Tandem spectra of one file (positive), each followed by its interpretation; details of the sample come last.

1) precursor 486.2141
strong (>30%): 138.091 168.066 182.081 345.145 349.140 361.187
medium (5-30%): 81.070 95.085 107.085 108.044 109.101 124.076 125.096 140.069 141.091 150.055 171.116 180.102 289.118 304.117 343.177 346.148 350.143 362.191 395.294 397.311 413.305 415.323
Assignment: By mass alone: 171.116 C13H15+, 109.101 C8H13+, 107.085 C8H11+, 95.085 C7H11+, 81.070 C6H9+. Formula: undetermined. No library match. tR 3.0 min.

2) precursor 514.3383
strong (>30%): 279.211 [C21H27+] 297.221 425.267 [C27H37O4+ (H11NO4 lost)] 443.278 [C27H39O5+ (H9NO3 lost)] 444.283
medium (5-30%): 81.070 [C6H9+] 83.086 [C6H11+] 95.085 [C7H11+] 107.086 [C8H11+] 109.101 [C8H13+] 119.085 [C9H11+] 121.101 126.091 127.075 [C7H11O2+] 133.101 [C10H13+] 145.101 [C11H13+] 157.101 [C12H13+] 171.117 [C13H15+] 180.102 [C10H14NO2+] 197.132 [C15H17+] 206.082 [C11H12NO3+] 253.195 [C19H25+] 277.195 [C21H25+] 280.213 298.225 407.256 426.273 461.288 [C27H41O6+ (2 H2O + NH3 lost)]
Assignment: Best ion formula, uncertain: C27H48NO8+. tR 3.0 min.

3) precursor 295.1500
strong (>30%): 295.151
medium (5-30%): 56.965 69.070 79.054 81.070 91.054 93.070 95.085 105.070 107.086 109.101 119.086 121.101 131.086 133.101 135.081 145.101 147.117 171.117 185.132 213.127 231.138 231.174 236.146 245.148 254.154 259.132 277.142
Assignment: Best ion formula, uncertain: C11H23N2O7+. The call may need more than this one scan. tR 3.0 min.

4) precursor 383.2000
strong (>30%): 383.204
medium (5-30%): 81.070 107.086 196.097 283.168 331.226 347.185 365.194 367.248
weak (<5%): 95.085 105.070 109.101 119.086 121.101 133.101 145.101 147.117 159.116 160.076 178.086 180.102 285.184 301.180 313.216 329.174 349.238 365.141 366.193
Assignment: By mass alone: 159.116 C12H15+, 147.117 C11H15+, 145.101 C11H13+, 133.101 C10H13+, 119.086 C9H11+, 109.101 C8H13+, 107.086 C8H11+, 105.070 C8H9+, 95.085 C7H11+, 81.070 C6H9+. Formula: undetermined. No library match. tR 3.1 min.

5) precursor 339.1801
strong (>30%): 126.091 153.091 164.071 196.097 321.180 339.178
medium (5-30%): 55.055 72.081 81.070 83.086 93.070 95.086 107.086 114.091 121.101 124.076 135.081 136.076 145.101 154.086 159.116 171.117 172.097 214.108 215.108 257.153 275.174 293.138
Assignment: Best ion formula, uncertain: C18H27O6+. The call may need more than this one scan. tR 3.1 min.

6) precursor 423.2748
strong (>30%): 81.070 [C6H9+] 95.086 [C7H11+] 145.101 [C11H13+] 323.236 [C23H31O+] 341.248 [C23H33O2+ (CH6O4 lost)] 351.232 [C24H31O2+ (H8O4 lost)] 359.259 [C23H35O3+ (CH2O2 + H2O lost)] 369.242 [C24H33O3+ (3 H2O lost)] 387.253 [C24H35O4+ (2 H2O lost)] 405.264 [C24H37O5+ (H2O lost)]
medium (5-30%): 93.070 [C7H9+] 105.070 [C8H9+] 107.085 [C8H11+] 109.101 [C8H13+] 119.085 [C9H11+] 121.101 133.101 [C10H13+] 147.117 [C11H15+] 157.101 [C12H13+] 159.117 [C12H15+] 185.133 [C14H17+] 197.132 [C15H17+] 211.148 [C16H19+] 243.138 305.226 [C23H29+] 333.222 [C24H29O+ (H10O5 lost)] 352.233 370.244
Assignment: Ion C24H39O6+, likely [M+H]+ of C24H38O6; structure open. tR 3.1 min.

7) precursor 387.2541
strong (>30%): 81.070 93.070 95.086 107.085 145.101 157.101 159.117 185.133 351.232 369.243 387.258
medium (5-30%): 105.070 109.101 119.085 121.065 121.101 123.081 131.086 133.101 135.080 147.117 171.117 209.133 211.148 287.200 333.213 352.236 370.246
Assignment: Losses from the precursor: H2O to 369.243, 2 H2O to 351.232. By mass alone: 171.117 C13H15+, 159.117 C12H15+, 157.101 C12H13+, 147.117 C11H15+, 145.101 C11H13+, 133.101 C10H13+, 131.086 C10H11+, 123.081 C8H11O+, 119.085 C9H11+, 109.101 C8H13+, 107.085 C8H11+, 105.070 C8H9+, 95.086 C7H11+, 93.070 C7H9+, 81.070 C6H9+. Formula: undetermined. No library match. tR 3.1 min.

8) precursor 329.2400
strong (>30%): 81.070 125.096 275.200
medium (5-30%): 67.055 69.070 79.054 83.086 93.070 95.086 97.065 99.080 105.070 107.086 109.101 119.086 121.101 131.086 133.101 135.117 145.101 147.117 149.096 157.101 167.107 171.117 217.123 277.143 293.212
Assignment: By mass alone: 119.086 C9H11+, 109.101 C8H13+, 107.086 C8H11+, 105.070 C8H9+, 97.065 C6H9O+, 95.086 C7H11+, 93.070 C7H9+, 83.086 C6H11+, 81.070 C6H9+, 79.054 C6H7+, 69.070 C5H9+, 67.055 C5H7+. Formula: undetermined. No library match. tR 3.1 min.

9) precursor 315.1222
strong (>30%): 133.065 [C9H9O+]
medium (5-30%): 107.049 [C7H7O+] 123.044 [C7H7O2+] 134.068 145.065 [C10H9O+] 149.060 [C9H9O2+] 165.055 [C9H9O3+] 279.101 [C18H15O3+ (2 H2O lost)] 297.111 [C18H17O4+ (H2O lost)]
weak (<5%): 105.070 [C8H9+] 121.065 126.091 238.180 251.107 261.091 261.148 269.190 280.104 298.115 315.122 [precursor]
Assignment: Tentatively 6-Hydroxyenterolactone, O=C1OCC(Cc2cccc(O)c2)C1Cc1cc(O)ccc1O or a related isomer (C18H18O5, [M+H]+). tR 3.1 min.
Possible structures for C18H18O5 [M+H]+ (probability): 5-Hydroxyenterolactone, O=C1OCC(Cc2cccc(O)c2)C1Cc1cc(O)cc(O)c1: 0.26 | 4'-Hydroxyenterolactone, O=C1OCC(Cc2ccc(O)c(O)c2)C1Cc1cccc(O)c1: 0.10 | 4-Hydroxyenterolactone, O=C1OCC(Cc2cccc(O)c2)C1Cc1ccc(O)c(O)c1: 0.08 | 6'-Hydroxyenterolactone, O=C1OCC(Cc2cc(O)ccc2O)C1Cc1cccc(O)c1: 0.04 | 6-Hydroxyenterolactone, O=C1OCC(Cc2cccc(O)c2)C1Cc1cc(O)ccc1O: 0.04 | none of these: 0.48

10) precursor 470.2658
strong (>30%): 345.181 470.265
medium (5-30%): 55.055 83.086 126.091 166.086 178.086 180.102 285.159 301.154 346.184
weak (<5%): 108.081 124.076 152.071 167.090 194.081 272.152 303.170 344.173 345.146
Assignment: By mass alone: 83.086 C6H11+, 55.055 C4H7+. Formula candidates: C26H36N3O5+, score 0.08. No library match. tR 3.1 min.

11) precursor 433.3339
strong (>30%): 81.070 [C6H9+] 95.086 [C7H11+] 107.086 [C8H11+] 109.101 [C8H13+] 133.101 [C10H13+] 145.101 [C11H13+] 147.117 [C11H15+] 159.117 [C12H15+] 180.102 290.102 308.112 335.161 379.301 [C27H39O+ (3 H2O lost)] 397.311 [C27H41O2+ (2 H2O lost)] 415.322 [C27H43O3+ (H2O lost)]
medium (5-30%): 69.070 [C5H9+] 83.086 [C6H11+] 93.070 [C7H9+] 105.070 [C8H9+] 119.086 [C9H11+] 121.101 157.101 [C12H13+] 171.117 [C13H15+] 173.132 [C13H17+] 216.102 266.102 271.205 [C19H27O+] 398.314
Assignment: The ion is C27H45O4+. This scan alone may not settle the call. tR 3.1 min.

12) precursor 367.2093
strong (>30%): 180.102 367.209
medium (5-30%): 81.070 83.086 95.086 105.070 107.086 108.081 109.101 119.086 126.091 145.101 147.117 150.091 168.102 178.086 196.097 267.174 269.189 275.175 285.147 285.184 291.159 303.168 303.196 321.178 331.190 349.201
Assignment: Best ion formula, uncertain: C20H31O6+. This scan alone may not settle the call. tR 3.1 min.

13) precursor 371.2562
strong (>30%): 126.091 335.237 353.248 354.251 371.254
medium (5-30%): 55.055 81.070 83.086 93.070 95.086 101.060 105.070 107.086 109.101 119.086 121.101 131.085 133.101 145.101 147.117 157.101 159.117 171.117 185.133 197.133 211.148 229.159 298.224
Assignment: By mass alone: 171.117 C13H15+, 159.117 C12H15+, 157.101 C12H13+, 147.117 C11H15+, 145.101 C11H13+, 133.101 C10H13+, 131.085 C10H11+, 119.086 C9H11+, 109.101 C8H13+, 107.086 C8H11+, 105.070 C8H9+, 101.060 C5H9O2+, 95.086 C7H11+, 93.070 C7H9+, 83.086 C6H11+, 81.070 C6H9+, 55.055 C4H7+. Formula: undetermined. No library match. tR 3.1 min.

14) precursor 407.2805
strong (>30%): 105.034 [C7H5O+] 107.049 [C7H7O+] 335.237 [C24H31O+ (H8O4 lost)] 353.248 [C24H33O2+ (3 H2O lost)] 371.258 [C24H35O3+ (2 H2O lost)]
medium (5-30%): 81.070 [C6H9+] 93.070 [C7H9+] 95.086 [C7H11+] 107.085 [C8H11+] 109.101 [C8H13+] 119.086 [C9H11+] 121.101 123.080 [C8H11O+] 131.085 [C10H11+] 133.101 [C10H13+] 135.117 [C10H15+] 143.085 [C11H11+] 145.101 [C11H13+] 147.117 [C11H15+] 157.101 [C12H13+] 159.117 [C12H15+] 211.148 [C16H19+] 255.210 [C19H27+] 267.086 273.221 [C19H29O+] 354.251 372.262 389.270 [C24H37O4+ (H2O lost)]
Assignment: Tentatively CC(CCC(=O)O)C1CCC2C3C(=O)C(O)C4CC(O)CCC4(C)C3CCC12C or a related isomer (C24H38O5, [M+H]+). tR 3.1 min.

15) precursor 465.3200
strong (>30%): 81.070 [C6H9+] 83.086 [C6H11+] 85.065 [C5H9O+] 93.070 [C7H9+] 95.086 [C7H11+] 97.065 [C6H9O+] 99.081 [C6H11O+] 105.070 [C8H9+] 107.085 [C8H11+] 109.101 [C8H13+] 119.086 [C9H11+] 121.101 123.081 [C8H11O+] 131.086 [C10H11+] 135.117 [C10H15+] 145.101 [C11H13+] 157.101 [C12H13+] 159.117 [C12H15+] 163.112 [C11H15O+] 180.102 197.132 [C15H17+] 251.180 [C19H23+] 285.185 375.268 [C27H35O+ (H10O5 lost)] 393.279 [C27H37O2+ (H8O4 lost)] 394.283 411.290 [C27H39O3+ (3 H2O lost)] 429.301 [C27H41O4+ (2 H2O lost)]
Assignment: Ion C27H45O6+, likely [M+H]+ of C27H44O6; structure open. tR 3.1 min.
Possible structures for C27H44O6 [M+H]+ (probability): Ecdysone, CC(C(O)CCC(C)(C)O)C1CCC2(O)C3=CC(=O)C4CC(O)C(O)CC4(C)C3CCC12C: 0.11 | 2-Deoxy-20-hydroxyecdysone, CC(C)(O)CCC(O)C(C)(O)C1CCC2(O)C3=CC(=O)C4CC(O)CCC4(C)C3CCC12C: 0.04 | none of these: 0.85

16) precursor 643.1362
strong (>30%): 333.063
medium (5-30%): 126.091 [C7H12NO+] 150.091 [C9H12NO+] 168.102 178.086 180.102 275.175 303.170 304.173 321.181 322.184 334.065
weak (<5%): 108.081 151.095 169.105 179.090 196.097 276.178 293.185 323.188 343.165
Assignment: [2M+Na]+ of C12H14N4O4S, probably Sulfadimethoxine, COc1cc(NS(=O)(=O)c2ccc(N)cc2)nc(OC)n1. Another ion of the same compound would help confirm this. tR 3.1 min.

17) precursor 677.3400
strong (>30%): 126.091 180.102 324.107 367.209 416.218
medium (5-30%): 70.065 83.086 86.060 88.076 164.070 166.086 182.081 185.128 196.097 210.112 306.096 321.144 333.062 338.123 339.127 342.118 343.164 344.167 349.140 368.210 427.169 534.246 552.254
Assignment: By mass alone: 88.076 C4H10NO+, 86.060 C4H8NO+, 83.086 C6H11+, 70.065 C4H8N+. Formula: undetermined. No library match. tR 3.1 min.

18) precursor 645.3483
strong (>30%): 377.171 [C19H25N2O6+] 502.254 [C26H36N3O7+]
medium (5-30%): 55.055 [C4H7+] 83.086 [C6H11+] 126.091 [C7H12NO+] 164.070 [C9H10NO2+] 166.087 [C9H12NO2+] 180.102 [C10H14NO2+] 196.097 [C10H14NO3+] 210.112 [C11H16NO3+] 292.117 [C15H18NO5+] 299.136 [C12H19N4O5+] 299.175 [C18H23N2O2+] 300.182 [C15H26NO5+] 301.154 [C17H21N2O3+] 303.169 [C17H23N2O3+] 317.137 [C18H21O5+] 333.063 334.066 343.164 [C19H23N2O4+] 344.171 [C16H26NO7+] 347.160 [C18H23N2O5+] 359.160 [C19H23N2O5+] 378.174 466.233 [C26H32N3O5+] 484.243 [C26H34N3O6+] 503.256 591.316 [C33H43N4O6+ (3 H2O lost)]
Assignment: Ion C33H49N4O9+, likely [M+H]+ of C33H48N4O9; structure open. tR 3.1 min.

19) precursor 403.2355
strong (>30%): 168.102 [C9H14NO2+] 293.185 [C16H25N2O3+]
medium (5-30%): 108.081 [C7H10N+] 111.055 [C5H7N2O+] 150.091 [C9H12NO+] 169.106 180.102 [C10H14NO2+] 275.175 [C16H23N2O2+] 294.189 403.237 [precursor]
weak (<5%): 81.070 83.086 95.085 107.086 126.091 [C7H12NO+] 181.106 367.227 385.237
Assignment: Best ion formula, uncertain: C21H31N4O4+. tR 3.2 min.

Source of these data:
Organism: Rattus norvegicus
MS platform: Q Exactive
Material: feces
Study: ONR RatStudy
